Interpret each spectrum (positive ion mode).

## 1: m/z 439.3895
{"ions": {"71.086": [13, "C5H11+"], "81.071": [14, "C6H9+"], "86.097": [33, "C5H12N+"], "95.086": [21, "C7H11+"], "109.101": [14, "C8H13+"], "112.112": [12, "C7H14N+"], "132.102": [32, "C6H14NO2+"], "313.274": [11, "C19H37O3+ (C7H14N2 lost)"], "394.330": 17, "398.264": 100}}
Assignment: Tentative composition C26H51N2O3+. Likely class: Carboxylic acids and derivatives. RT = 315 s

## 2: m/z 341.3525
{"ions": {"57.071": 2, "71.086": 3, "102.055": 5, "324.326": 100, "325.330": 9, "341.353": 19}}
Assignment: Ion formula C21H45N2O+; adduct and structure open. RT = 347 s

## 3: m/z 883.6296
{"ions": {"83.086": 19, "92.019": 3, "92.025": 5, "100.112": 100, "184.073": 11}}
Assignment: By mass alone: 100.112 C6H14N+, 83.086 C6H11+. RT = 525 s

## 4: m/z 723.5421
{"ions": {"60.081": 3, "86.097": [25, "C5H12N+"], "125.000": 9, "146.982": 3, "184.073": 100, "185.077": 18, "186.078": 3, "540.475": [9, "C34H63NNaO2+ (C5H14NO4P lost)"], "664.465": 5, "723.535": [11, "C39H77N2NaO6P+ precursor"]}}
Assignment: Tentative composition C39H77N2NaO6P+. RT = 726 s

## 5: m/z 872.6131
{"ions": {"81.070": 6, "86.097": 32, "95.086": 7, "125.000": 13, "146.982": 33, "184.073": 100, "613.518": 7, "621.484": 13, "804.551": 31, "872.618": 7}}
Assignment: By mass alone: 95.086 C7H11+, 86.097 C5H12N+, 81.070 C6H9+. RT = 740 s

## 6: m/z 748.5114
{"ions": {"57.071": [14, "C4H9+"], "67.055": [24, "C5H7+"], "71.086": [16, "C5H11+"], "81.070": [29, "C6H9+"], "83.086": [10, "C6H11+"], "95.086": [32, "C7H11+"], "109.101": [17, "C8H13+"], "184.073": [39, "C5H15NO4P+"], "575.503": 100, "576.504": 10}}
Assignment: Tentative composition C39H75NO10P+. Likely class: Glycerophospholipids. RT = 752 s

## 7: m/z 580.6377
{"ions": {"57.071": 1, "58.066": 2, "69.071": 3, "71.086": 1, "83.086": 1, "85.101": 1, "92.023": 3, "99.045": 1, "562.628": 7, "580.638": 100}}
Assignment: Ion formula C39H82NO+; adduct and structure open. RT = 785 s

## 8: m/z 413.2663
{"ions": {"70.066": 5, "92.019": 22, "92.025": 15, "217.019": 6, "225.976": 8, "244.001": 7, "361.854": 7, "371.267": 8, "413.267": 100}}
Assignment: By mass alone: 92.025 C4H2N3+, 70.066 C4H8N+. Possible markers: 70.066 (proline immonium). RT = 790 s

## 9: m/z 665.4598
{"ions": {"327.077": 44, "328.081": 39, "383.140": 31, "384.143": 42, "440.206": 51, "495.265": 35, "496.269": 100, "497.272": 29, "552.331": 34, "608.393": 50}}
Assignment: Tentative composition C42H64O4P+. What was isolated is the M+2 isotope of that ion. RT = 898 s

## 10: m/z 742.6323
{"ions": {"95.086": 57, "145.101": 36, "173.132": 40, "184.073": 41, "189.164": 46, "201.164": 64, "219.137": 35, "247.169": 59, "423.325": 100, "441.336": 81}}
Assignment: By mass alone: 95.086 C7H11+. RT = 957 s

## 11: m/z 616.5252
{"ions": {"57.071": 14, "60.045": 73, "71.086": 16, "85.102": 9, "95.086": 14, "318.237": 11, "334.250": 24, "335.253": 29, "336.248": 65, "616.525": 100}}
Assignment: By mass alone: 95.086 C7H11+, 85.102 C6H13+, 71.086 C5H11+. RT = 968 s

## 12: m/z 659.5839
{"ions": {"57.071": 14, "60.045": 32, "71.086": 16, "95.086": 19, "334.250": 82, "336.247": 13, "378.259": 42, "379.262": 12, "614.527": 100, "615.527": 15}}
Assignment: Precursor loses C2H7N to 614.527. By mass alone: 95.086 C7H11+, 71.086 C5H11+. RT = 978 s

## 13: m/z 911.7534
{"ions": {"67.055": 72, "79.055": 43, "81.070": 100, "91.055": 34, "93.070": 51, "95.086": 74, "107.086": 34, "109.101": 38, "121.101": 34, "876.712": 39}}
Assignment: Tentative composition C57H100NO7+. What was isolated is the M+1 isotope of that ion. RT = 978 s

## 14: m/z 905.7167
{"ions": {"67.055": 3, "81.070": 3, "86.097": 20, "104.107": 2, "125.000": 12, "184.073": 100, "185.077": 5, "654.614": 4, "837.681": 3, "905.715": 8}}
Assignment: Likely the lipid PC O-46:6 (C54H98NO7P, [M+H]+). What was isolated is the M+1 isotope of that ion. RT = 985 s

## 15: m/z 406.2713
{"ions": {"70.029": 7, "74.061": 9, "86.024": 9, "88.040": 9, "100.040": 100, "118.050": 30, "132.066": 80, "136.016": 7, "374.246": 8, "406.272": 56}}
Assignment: By mass alone: 132.066 C5H10NO3+, 118.050 C4H8NO3+, 100.040 C4H6NO2+, 88.040 C3H6NO2+, 86.024 C3H4NO2+, 74.061 C3H8NO+, 70.029 C3H4NO+. Formula candidates: C20H41NO5P+ (85% of fragment height). RT = 991 s

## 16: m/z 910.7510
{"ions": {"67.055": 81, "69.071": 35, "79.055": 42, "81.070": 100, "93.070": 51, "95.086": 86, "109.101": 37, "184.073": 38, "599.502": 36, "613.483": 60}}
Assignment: By mass alone: 109.101 C8H13+, 95.086 C7H11+, 93.070 C7H9+, 81.070 C6H9+, 79.055 C6H7+, 69.071 C5H9+, 67.055 C5H7+. RT = 1001 s

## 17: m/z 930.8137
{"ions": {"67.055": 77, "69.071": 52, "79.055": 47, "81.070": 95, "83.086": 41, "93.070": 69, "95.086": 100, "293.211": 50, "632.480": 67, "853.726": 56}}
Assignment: By mass alone: 95.086 C7H11+, 93.070 C7H9+, 83.086 C6H11+, 81.070 C6H9+, 79.055 C6H7+, 69.071 C5H9+, 67.055 C5H7+. RT = 1007 s

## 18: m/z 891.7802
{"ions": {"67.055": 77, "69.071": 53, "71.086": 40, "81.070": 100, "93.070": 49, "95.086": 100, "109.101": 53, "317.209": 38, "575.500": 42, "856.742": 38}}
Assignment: Tentative composition C55H104NO7+. What was isolated is the M+1 isotope of that ion. RT = 1018 s

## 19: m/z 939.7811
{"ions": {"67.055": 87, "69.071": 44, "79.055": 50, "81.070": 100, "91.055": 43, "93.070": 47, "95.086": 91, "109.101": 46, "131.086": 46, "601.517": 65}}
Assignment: By mass alone: 131.086 C10H11+, 109.101 C8H13+, 95.086 C7H11+, 93.070 C7H9+, 91.055 C7H7+, 81.070 C6H9+, 79.055 C6H7+, 69.071 C5H9+, 67.055 C5H7+. Possible markers: 91.055 (benzyl or tropylium). RT = 1019 s

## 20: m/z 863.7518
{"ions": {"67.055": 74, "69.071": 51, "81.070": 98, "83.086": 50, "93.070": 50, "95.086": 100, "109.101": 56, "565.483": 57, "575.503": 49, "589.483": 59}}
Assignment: By mass alone: 109.101 C8H13+, 95.086 C7H11+, 93.070 C7H9+, 83.086 C6H11+, 81.070 C6H9+, 69.071 C5H9+, 67.055 C5H7+. RT = 1020 s

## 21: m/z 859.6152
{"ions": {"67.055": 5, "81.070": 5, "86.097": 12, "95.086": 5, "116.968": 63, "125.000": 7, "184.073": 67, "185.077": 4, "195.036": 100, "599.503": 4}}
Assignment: By mass alone: 95.086 C7H11+, 86.097 C5H12N+. RT = 1032 s

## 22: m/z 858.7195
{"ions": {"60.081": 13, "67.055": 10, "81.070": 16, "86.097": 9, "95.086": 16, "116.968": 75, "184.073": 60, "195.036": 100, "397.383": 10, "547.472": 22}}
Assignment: By mass alone: 95.086 C7H11+, 86.097 C5H12N+, 81.070 C6H9+, 67.055 C5H7+, 60.081 C3H10N+. RT = 1038 s

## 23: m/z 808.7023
{"ions": {"60.082": [15, "C3H10N+"], "67.055": [17, "C5H7+"], "69.071": [14, "C5H9+"], "71.086": [18, "C5H11+"], "81.070": [25, "C6H9+"], "83.086": [16, "C6H11+"], "95.086": [35, "C7H11+"], "184.073": [23, "C9H12O4+•"], "324.326": 16, "577.519": [100, "C37H69O4+"]}}
Assignment: Tentative composition C49H94NO7+. Another ion of the same compound would help confirm this. RT = 1049 s

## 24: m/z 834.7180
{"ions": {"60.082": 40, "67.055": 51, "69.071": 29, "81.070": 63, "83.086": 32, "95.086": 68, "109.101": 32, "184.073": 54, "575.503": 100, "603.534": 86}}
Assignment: By mass alone: 109.101 C8H13+, 95.086 C7H11+, 83.086 C6H11+, 81.070 C6H9+, 69.071 C5H9+, 67.055 C5H7+. RT = 1050 s

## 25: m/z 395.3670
{"ions": {"69.070": [14, "C5H9+"], "81.070": [36, "C6H9+"], "95.086": [19, "C7H11+"], "107.086": [13, "C8H11+"], "109.101": [23, "C8H13+"], "135.117": [16, "C10H15+"], "147.117": [29, "C11H15+"], "159.117": [21, "C12H15+"], "161.132": [21, "C12H17+"], "395.367": [100, "C29H47+ precursor"]}}
Assignment: Likely formula C29H50O2 ([M+H-2H2O]+, ion C29H47+). Likely class: Steroids and steroid derivatives. RT = 1145 s

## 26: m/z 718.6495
{"ions": {"81.070": [19, "C6H9+"], "95.086": [24, "C7H11+"], "109.102": [25, "C8H13+"], "135.117": [24, "C10H15+"], "147.117": [40, "C11H15+"], "149.132": [13, "C11H17+"], "161.132": [32, "C12H17+"], "175.148": [16, "C13H19+"], "369.351": 47, "397.383": 100}}
Assignment: Ion formula C49H84NO2+; adduct and structure open. RT = 1149 s

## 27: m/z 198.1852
{"ions": {"71.086": [36, "C5H11+ (C7H13NO lost)"], "72.045": [35, "C3H6NO+ (C9H18 lost)"], "74.061": [33, "C3H8NO+ (C9H16 lost)"], "74.097": [100, "C4H12N+ (C8H12O lost)"], "85.102": [22, "C6H13+ (C6H11NO lost)"], "92.020": 22, "98.976": 19, "98.984": 16, "100.076": [43, "C5H10NO+ (C7H14 lost)"], "114.092": [36, "C6H12NO+ (C6H12 lost)"]}}
Assignment: Likely formula C12H23NO ([M+H]+, ion C12H24NO+). RT = 1256 s

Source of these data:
Species: Homo sapiens
Acquired on: Q-Exactive MS
Study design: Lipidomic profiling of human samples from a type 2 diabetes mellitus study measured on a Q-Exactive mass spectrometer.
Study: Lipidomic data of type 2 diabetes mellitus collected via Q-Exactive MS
